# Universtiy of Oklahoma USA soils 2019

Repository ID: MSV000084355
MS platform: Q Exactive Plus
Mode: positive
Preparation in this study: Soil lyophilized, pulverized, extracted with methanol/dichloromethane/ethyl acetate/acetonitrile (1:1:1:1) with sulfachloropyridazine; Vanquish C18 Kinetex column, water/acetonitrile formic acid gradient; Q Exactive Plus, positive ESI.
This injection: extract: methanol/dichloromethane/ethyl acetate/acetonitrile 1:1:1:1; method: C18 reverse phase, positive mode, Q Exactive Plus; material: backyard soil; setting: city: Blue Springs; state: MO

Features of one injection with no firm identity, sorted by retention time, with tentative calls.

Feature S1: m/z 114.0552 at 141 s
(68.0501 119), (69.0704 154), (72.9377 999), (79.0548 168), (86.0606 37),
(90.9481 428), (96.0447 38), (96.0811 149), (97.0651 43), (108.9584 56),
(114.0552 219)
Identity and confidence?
Ion C5H8NO2+, likely [M+H]+ of C5H7NO2; structure open.

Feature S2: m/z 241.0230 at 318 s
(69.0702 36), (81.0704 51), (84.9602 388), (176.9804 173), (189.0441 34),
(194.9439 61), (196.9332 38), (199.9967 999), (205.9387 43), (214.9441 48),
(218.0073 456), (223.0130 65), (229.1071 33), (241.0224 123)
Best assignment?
Probably not a sample metabolite as such: calcium adduct ion, CaC6H12NO5Na+.

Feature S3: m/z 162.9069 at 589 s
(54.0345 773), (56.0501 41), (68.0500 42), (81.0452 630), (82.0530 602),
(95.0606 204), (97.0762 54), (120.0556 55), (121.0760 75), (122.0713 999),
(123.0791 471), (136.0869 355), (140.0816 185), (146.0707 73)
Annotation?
No annotation.

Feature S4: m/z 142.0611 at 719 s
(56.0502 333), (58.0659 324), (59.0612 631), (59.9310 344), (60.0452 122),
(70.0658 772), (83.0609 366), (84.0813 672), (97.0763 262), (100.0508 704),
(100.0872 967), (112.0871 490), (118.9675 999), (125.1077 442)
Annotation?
Ion C5H8N3O2+, likely [M+H]+ of C5H7N3O2; structure open.

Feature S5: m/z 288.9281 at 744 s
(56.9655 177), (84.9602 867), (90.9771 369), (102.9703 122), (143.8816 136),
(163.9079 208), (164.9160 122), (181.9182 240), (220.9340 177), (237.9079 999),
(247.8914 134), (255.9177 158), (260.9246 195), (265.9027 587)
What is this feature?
Reads as inorganic or metal-containing ion.
